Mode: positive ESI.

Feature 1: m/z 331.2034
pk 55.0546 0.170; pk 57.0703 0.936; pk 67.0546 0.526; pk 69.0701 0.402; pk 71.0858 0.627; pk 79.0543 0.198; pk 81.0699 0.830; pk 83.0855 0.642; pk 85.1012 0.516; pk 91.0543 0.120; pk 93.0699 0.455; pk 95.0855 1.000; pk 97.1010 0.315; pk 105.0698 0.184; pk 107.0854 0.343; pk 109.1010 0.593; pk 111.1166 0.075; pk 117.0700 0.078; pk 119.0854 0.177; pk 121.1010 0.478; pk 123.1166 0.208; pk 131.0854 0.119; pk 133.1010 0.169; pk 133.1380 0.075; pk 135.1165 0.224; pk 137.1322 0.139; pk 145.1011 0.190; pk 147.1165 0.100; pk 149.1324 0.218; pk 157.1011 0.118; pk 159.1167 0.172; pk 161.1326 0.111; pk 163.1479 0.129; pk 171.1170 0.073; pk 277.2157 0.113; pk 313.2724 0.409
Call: Tentatively the lipid FA 18:3 methyl ester (C19H32O2, [M+K]+). This ion alone may not settle the call. (p = 0.52). It comes off at 6.3 min.
Assigned peaks: 277.2157 = C18H29O2+ (loss of CH3K); 171.1170 = C13H15+ (loss of C6H17KO2); 163.1479 = C12H19+ (loss of C7H13KO2); 161.1326 = C12H17+ (loss of C7H15KO2); 159.1167 = C12H15+ (loss of C7H17KO2); 157.1011 = C12H13+ (loss of C7H19KO2); 137.1322 = C10H17+ (loss of C9H15KO2); 131.0854 = C10H11+; 119.0854 = C9H11+; 117.0700 = C9H9+; 111.1166 = C8H15+; 109.1010 = C8H13+; 107.0854 = C8H11+; 105.0698 = C8H9+; 97.1010 = C7H13+; 95.0855 = C7H11+; 93.0699 = C7H9+; 91.0543 = C7H7+; 85.1012 = C6H13+; 83.0855 = C6H11+; 81.0699 = C6H9+; 79.0543 = C6H7+; 71.0858 = C5H11+; 69.0701 = C5H9+; 67.0546 = C5H7+; 57.0703 = C4H9+; 55.0546 = C4H7+

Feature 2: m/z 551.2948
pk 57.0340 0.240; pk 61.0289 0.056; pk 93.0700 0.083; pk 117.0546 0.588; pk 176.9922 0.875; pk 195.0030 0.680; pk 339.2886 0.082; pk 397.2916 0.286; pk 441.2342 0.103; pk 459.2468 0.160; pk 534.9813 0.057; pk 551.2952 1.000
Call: Fragments with one fitting formula: 117.0546 C5H9O3+, 93.0700 C7H9+, 61.0289 C2H5O2+, 57.0340 C3H5O+. No confident formula. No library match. It comes off at 6.3 min.

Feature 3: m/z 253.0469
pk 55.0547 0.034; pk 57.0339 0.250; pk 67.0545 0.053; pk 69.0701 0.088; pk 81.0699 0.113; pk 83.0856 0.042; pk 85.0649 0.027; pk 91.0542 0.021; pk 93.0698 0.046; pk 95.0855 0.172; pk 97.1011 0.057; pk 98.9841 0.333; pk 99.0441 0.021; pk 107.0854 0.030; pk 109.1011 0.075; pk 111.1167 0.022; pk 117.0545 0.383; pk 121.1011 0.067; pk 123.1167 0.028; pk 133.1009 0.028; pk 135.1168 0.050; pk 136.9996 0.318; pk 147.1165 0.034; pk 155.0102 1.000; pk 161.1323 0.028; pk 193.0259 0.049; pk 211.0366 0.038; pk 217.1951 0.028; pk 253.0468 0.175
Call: Ranked ion formulas (unconfirmed): C8H14O7P+ (score 0.57, explains 90%); C13H10NaO4+ (score 0.14, explains 71%). Top candidate: [M+H]+ of C8H13O7P. Assuming C8H14O7P+: assigned ions: 193.0259 C6H10O5P+, 155.0102 C3H8O5P+, 136.9996 C3H6O4P+, 117.0545 C5H9O3+, 98.9841 H4O4P+, 97.1011 C7H13+, 95.0855 C7H11+, 93.0698 C7H9+, 83.0856 C6H11+, 81.0699 C6H9+, 69.0701 C5H9+, 67.0545 C5H7+, 57.0339 C3H5O+. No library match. It comes off at 6.4 min.

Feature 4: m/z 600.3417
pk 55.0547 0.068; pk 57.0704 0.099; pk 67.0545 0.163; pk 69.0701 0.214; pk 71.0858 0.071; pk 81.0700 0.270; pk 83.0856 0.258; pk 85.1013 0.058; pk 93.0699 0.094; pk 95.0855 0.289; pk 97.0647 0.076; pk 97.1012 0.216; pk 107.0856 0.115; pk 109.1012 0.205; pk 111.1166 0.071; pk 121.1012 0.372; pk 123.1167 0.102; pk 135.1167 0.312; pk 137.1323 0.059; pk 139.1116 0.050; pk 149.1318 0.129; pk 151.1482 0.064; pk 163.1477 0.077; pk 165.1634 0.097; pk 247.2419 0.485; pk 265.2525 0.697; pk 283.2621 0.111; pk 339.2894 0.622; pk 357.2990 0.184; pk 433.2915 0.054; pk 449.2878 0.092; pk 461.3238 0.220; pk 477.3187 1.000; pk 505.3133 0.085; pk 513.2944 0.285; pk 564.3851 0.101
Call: The ion is C27H54NO11S+. Class: Glycerolipids. (p = 0.95). It comes off at 6.4 min.
Assigned peaks: 357.2990 = C21H41O4+; 339.2894 = C21H39O3+; 283.2621 = C18H35O2+; 265.2525 = C18H33O+; 247.2419 = C18H31+; 165.1634 = C12H21+; 163.1477 = C12H19+; 151.1482 = C11H19+; 139.1116 = C9H15O+; 137.1323 = C10H17+; 111.1166 = C8H15+; 109.1012 = C8H13+; 107.0856 = C8H11+; 97.1012 = C7H13+; 97.0647 = C6H9O+; 95.0855 = C7H11+; 93.0699 = C7H9+; 85.1013 = C6H13+; 83.0856 = C6H11+; 81.0700 = C6H9+; 71.0858 = C5H11+; 69.0701 = C5H9+; 67.0545 = C5H7+; 57.0704 = C4H9+; 55.0547 = C4H7+

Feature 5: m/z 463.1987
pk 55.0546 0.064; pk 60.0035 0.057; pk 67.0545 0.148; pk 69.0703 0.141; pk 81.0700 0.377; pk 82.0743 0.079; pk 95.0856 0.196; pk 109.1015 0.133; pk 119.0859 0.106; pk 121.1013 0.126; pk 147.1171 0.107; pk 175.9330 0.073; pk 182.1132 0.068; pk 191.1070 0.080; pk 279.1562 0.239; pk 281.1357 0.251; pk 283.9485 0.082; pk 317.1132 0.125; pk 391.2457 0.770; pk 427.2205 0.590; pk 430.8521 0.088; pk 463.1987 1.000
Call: Fragments with one fitting formula: 119.0859 C9H11+, 109.1015 C8H13+, 95.0856 C7H11+, 81.0700 C6H9+, 69.0703 C5H9+, 67.0545 C5H7+, 55.0546 C4H7+. No confident formula. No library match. It comes off at 6.4 min.

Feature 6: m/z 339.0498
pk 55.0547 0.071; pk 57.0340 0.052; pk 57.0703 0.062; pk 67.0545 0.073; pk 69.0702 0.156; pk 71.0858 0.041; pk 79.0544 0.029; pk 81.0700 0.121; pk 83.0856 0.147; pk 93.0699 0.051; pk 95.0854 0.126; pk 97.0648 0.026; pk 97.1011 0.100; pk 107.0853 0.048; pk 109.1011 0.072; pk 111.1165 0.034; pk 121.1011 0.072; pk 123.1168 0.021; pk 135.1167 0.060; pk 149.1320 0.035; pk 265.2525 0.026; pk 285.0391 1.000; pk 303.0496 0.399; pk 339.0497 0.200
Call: Best ion formula, uncertain: C18H11O7+. (p = 0.50). It comes off at 6.4 min.
Assigned peaks: 339.0497 = precursor; 285.0391 = C15H9O6+ (loss of C3H2O)
Ranked candidates for C18H14O9 [M+H-2H2O]+: 0.12 Protocetraric acid, Cc1cc(O)c(C=O)c2c1C(=O)Oc1c(CO)c(O)c(C(=O)O)c(C)c1O2; 0.88 something else

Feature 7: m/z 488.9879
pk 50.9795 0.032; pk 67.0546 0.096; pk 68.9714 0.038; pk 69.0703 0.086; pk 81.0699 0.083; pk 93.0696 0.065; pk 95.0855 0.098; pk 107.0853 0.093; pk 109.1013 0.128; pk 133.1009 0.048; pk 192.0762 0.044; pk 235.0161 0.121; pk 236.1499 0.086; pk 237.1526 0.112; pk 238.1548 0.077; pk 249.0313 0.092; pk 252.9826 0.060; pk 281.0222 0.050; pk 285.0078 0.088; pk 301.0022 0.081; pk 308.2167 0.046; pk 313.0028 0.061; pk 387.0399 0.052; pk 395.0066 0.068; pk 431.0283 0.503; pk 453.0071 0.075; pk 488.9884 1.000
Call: Fragments with one fitting formula: 109.1013 C8H13+, 107.0853 C8H11+, 95.0855 C7H11+, 93.0696 C7H9+, 81.0699 C6H9+, 69.0703 C5H9+, 67.0546 C5H7+. No confident formula. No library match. It comes off at 6.4 min.

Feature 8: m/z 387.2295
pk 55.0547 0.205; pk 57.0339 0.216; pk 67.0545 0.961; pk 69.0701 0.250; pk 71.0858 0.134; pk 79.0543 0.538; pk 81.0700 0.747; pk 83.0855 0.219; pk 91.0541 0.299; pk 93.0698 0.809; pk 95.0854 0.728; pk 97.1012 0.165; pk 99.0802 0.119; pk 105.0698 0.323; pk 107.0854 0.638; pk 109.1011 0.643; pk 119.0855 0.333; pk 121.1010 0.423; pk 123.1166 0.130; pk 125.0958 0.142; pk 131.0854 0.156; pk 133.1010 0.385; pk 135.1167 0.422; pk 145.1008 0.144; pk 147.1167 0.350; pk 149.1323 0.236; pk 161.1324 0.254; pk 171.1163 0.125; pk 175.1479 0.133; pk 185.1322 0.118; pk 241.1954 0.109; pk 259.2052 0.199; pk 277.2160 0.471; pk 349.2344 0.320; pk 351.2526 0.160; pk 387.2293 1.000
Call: Neutral losses: HCl to 351.2526. Fragments with one fitting formula: 171.1163 C13H15+, 161.1324 C12H17+, 131.0854 C10H11+, 125.0958 C8H13O+, 119.0855 C9H11+, 109.1011 C8H13+, 107.0854 C8H11+, 105.0698 C8H9+, 99.0802 C6H11O+, 97.1012 C7H13+, 95.0854 C7H11+, 93.0698 C7H9+, 91.0541 C7H7+, 83.0855 C6H11+, 81.0700 C6H9+, 79.0543 C6H7+, 71.0858 C5H11+, 69.0701 C5H9+, 67.0545 C5H7+, 57.0339 C3H5O+, 55.0547 C4H7+. Ranked ion formulas (unconfirmed): C20H36O5P+ (score 0.15, explains 96%). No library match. It comes off at 6.5 min.

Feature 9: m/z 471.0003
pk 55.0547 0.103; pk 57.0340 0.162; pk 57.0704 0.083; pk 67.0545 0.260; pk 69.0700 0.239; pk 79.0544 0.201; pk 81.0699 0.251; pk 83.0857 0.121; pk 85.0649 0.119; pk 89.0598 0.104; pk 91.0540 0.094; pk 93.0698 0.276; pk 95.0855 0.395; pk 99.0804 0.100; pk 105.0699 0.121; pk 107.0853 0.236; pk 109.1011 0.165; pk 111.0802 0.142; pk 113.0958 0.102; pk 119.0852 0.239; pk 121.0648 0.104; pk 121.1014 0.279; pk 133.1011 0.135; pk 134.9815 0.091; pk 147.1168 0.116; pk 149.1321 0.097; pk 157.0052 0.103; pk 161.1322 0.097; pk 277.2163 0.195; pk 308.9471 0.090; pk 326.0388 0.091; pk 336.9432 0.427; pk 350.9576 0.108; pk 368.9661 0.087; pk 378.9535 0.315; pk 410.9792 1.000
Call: Neutral losses: C2H4O2 to 410.9792. Fragments with one fitting formula: 161.1322 C12H17+, 121.0648 C8H9O+, 119.0852 C9H11+, 113.0958 C7H13O+, 111.0802 C7H11O+, 109.1011 C8H13+, 107.0853 C8H11+, 105.0699 C8H9+, 99.0804 C6H11O+, 95.0855 C7H11+, 93.0698 C7H9+, 91.0540 C7H7+, 89.0598 C4H9O2+, 85.0649 C5H9O+, 83.0857 C6H11+, 81.0699 C6H9+, 79.0544 C6H7+, 69.0700 C5H9+, 67.0545 C5H7+, 57.0340 C3H5O+, 55.0547 C4H7+. No confident formula. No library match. It comes off at 6.5 min.

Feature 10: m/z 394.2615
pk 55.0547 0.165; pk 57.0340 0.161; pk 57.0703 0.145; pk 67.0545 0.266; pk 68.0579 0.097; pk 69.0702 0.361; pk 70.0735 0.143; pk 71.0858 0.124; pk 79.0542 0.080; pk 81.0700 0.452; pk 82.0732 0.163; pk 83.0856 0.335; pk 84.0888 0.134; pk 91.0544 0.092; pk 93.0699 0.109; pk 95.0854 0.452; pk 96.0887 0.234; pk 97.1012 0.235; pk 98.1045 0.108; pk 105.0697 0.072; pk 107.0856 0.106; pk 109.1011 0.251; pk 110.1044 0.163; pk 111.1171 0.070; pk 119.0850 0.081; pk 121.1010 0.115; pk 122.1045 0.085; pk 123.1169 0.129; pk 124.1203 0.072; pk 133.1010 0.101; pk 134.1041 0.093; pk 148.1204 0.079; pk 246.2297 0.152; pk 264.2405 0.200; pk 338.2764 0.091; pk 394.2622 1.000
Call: Fragments with one fitting formula: 119.0850 C9H11+, 111.1171 C8H15+, 109.1011 C8H13+, 107.0856 C8H11+, 105.0697 C8H9+, 97.1012 C7H13+, 95.0854 C7H11+, 93.0699 C7H9+, 91.0544 C7H7+, 83.0856 C6H11+, 81.0700 C6H9+, 79.0542 C6H7+, 71.0858 C5H11+, 69.0702 C5H9+, 67.0545 C5H7+, 57.0703 C4H9+, 57.0340 C3H5O+, 55.0547 C4H7+. Ranked ion formulas (unconfirmed): C19H40NO5S+ (score 0.28, explains 69%). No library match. It comes off at 6.6 min.

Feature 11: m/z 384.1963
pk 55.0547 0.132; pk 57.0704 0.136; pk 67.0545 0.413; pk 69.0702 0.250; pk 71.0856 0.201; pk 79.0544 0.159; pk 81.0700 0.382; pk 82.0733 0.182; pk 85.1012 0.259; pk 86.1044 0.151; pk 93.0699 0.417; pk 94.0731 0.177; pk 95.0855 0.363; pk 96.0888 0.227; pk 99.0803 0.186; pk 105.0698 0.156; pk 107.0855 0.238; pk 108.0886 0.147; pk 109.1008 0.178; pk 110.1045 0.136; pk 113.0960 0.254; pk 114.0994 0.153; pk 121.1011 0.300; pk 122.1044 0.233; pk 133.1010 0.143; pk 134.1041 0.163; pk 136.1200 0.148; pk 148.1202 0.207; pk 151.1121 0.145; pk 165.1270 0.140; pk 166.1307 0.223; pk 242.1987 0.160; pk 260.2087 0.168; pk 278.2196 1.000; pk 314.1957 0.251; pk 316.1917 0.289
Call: Fragments with one fitting formula: 165.1270 C11H17O+, 151.1121 C10H15O+, 113.0960 C7H13O+, 109.1008 C8H13+, 107.0855 C8H11+, 105.0698 C8H9+, 99.0803 C6H11O+, 95.0855 C7H11+, 93.0699 C7H9+, 85.1012 C6H13+, 81.0700 C6H9+, 79.0544 C6H7+, 71.0856 C5H11+, 69.0702 C5H9+, 67.0545 C5H7+, 57.0704 C4H9+, 55.0547 C4H7+. No confident formula. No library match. It comes off at 6.7 min.

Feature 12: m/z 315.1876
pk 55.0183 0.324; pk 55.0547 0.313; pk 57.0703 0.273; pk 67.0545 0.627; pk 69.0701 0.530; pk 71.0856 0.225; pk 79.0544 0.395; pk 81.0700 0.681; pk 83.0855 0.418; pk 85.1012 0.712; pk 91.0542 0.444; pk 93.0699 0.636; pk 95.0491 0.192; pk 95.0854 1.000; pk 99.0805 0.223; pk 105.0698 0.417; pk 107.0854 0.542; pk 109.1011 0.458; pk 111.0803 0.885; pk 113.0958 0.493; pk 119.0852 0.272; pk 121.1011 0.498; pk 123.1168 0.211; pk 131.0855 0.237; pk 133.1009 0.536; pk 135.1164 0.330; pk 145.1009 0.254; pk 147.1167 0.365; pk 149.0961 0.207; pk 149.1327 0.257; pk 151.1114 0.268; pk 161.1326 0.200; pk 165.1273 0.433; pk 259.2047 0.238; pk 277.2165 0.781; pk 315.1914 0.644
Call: Fragments with one fitting formula: 161.1326 C12H17+, 131.0855 C10H11+, 119.0852 C9H11+, 113.0958 C7H13O+, 111.0803 C7H11O+, 109.1011 C8H13+, 107.0854 C8H11+, 105.0698 C8H9+, 99.0805 C6H11O+, 95.0854 C7H11+, 95.0491 C6H7O+, 93.0699 C7H9+, 91.0542 C7H7+, 85.1012 C6H13+, 83.0855 C6H11+, 81.0700 C6H9+, 79.0544 C6H7+, 71.0856 C5H11+, 69.0701 C5H9+, 67.0545 C5H7+, 57.0703 C4H9+, 55.0547 C4H7+. No confident formula. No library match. It comes off at 6.8 min.

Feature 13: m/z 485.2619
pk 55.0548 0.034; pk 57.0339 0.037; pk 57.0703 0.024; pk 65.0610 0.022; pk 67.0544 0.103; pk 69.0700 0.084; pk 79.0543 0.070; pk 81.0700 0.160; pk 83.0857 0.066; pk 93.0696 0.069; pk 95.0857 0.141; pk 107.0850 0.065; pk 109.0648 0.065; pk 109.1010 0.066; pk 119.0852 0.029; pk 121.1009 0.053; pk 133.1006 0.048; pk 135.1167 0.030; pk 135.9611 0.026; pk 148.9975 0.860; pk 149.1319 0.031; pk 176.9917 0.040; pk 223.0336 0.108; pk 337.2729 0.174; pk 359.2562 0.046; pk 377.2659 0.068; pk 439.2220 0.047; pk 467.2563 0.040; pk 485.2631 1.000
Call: [M+Na]+ of C23H43O7P; a weak lead is CCCCCC=CCC=CCCCCCCCC(=O)OCC(O)COP(=O)(O)OCC or something close to it. (p = 0.52). It comes off at 6.8 min.
Assigned peaks: 485.2631 = precursor; 439.2220 = C21H37NaO6P+ (loss of C2H6O); 377.2659 = C21H38NaO4+ (loss of C2H5O3P); 359.2562 = C21H36NaO3+ (loss of C2H7O4P); 337.2729 = C21H37O3+ (loss of C2H6NaO4P); 223.0336 = C5H13NaO6P+; 176.9917 = C3H7NaO5P+; 148.9975 = C2H7NaO4P+; 109.1010 = C8H13+; 109.0648 = C7H9O+; 107.0850 = C8H11+; 95.0857 = C7H11+; 93.0696 = C7H9+; 83.0857 = C6H11+; 81.0700 = C6H9+; 79.0543 = C6H7+; 69.0700 = C5H9+; 67.0544 = C5H7+; 57.0339 = C3H5O+
Ranked candidates for C23H43O7P [M+Na]+: 0.38 CCCCCC=CCC=CCCCCCCCC(=O)OCC(O)COP(=O)(O)OCC; 0.08 CCCCCC=CCC=CCCCCCCCC(=O)OCC(O)COP(=O)(OC)OC (in silico); 0.54 something else

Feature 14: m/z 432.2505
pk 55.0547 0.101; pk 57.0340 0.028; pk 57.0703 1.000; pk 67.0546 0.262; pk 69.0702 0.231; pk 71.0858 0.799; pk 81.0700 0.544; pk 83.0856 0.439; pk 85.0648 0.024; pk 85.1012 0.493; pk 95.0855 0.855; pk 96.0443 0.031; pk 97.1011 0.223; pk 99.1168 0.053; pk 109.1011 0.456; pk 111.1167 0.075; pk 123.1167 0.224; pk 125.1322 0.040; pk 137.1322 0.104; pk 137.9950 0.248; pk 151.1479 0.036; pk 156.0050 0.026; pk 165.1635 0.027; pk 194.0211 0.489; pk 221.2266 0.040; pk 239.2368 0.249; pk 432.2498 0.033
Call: Fragments with one fitting formula: 137.1322 C10H17+, 111.1167 C8H15+, 109.1011 C8H13+, 99.1168 C7H15+, 97.1011 C7H13+, 95.0855 C7H11+, 85.1012 C6H13+, 83.0856 C6H11+, 81.0700 C6H9+, 71.0858 C5H11+, 69.0702 C5H9+, 67.0546 C5H7+, 57.0703 C4H9+, 55.0547 C4H7+. Ranked ion formulas (unconfirmed): C21H39NO6P+ (score 0.43, explains 100%). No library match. It comes off at 7.0 min.

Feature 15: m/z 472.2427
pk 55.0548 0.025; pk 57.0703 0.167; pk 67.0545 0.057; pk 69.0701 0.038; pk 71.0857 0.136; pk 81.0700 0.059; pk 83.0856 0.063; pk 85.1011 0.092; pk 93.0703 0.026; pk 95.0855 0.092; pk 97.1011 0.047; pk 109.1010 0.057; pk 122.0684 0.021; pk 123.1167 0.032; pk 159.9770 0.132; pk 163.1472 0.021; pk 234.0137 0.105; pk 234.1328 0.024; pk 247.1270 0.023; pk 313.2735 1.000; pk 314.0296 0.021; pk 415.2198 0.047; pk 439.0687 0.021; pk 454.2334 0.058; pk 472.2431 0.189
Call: Fragments with one fitting formula: 109.1010 C8H13+, 95.0855 C7H11+, 85.1011 C6H13+, 83.0856 C6H11+, 81.0700 C6H9+, 71.0857 C5H11+, 67.0545 C5H7+, 57.0703 C4H9+. Ranked ion formulas (unconfirmed): C21H40NNaO7P+ (score 0.21, explains 91%). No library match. It comes off at 7.0 min.

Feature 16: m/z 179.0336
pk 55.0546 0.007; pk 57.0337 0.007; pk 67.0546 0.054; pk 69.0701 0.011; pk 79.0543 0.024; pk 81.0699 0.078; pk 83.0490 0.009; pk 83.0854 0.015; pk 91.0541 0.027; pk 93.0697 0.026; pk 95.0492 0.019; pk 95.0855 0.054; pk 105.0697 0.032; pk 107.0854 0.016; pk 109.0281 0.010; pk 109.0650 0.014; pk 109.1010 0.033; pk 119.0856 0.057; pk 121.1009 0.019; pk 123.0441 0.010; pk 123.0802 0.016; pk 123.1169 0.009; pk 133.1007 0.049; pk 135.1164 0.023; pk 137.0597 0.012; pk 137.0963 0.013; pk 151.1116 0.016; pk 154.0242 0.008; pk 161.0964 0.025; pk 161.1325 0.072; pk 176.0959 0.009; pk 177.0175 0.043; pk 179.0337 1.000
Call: Best ion formula, uncertain: C9H7O4+. It comes off at 7.0 min.

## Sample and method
Source given for the study: environmental samples
MS platform: Q Exactive
Method: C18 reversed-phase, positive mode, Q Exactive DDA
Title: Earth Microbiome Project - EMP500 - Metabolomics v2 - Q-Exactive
